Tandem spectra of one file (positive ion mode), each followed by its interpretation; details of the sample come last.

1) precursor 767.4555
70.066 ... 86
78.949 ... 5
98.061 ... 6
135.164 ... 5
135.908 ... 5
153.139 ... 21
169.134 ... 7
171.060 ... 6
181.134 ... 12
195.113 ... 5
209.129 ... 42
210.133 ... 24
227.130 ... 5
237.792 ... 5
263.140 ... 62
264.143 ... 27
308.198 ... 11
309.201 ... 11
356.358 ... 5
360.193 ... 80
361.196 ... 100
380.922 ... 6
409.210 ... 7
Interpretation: C40H60N7O8+; most likely C40H59N7O8 as [M+H]+. No structure assigned. What was isolated is the M+1 isotope of that ion. Confidence 0.78. Eluted at 739 s.

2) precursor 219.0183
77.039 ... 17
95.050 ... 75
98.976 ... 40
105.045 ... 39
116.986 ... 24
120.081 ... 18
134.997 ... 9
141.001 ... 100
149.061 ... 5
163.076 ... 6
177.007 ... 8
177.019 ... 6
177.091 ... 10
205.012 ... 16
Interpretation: Low-mass fragments fit 105.045 C6H5N2+. No confident formula. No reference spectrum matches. Eluted at 740 s.

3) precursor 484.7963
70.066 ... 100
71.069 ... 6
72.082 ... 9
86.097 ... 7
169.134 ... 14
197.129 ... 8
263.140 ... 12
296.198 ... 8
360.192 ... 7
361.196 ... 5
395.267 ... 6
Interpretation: Low-mass fragments fit 169.134 C9H17N2O+, 86.097 C5H12N+. No confident formula. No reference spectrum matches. Eluted at 741 s.

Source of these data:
Source: Pseudomonas fluorescens
Mass spectrometer: Q Exactive
Preparation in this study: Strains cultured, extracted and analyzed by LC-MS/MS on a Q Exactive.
Strain: PgKB31
Data set: Tiny Earth JGI strains Batch 1
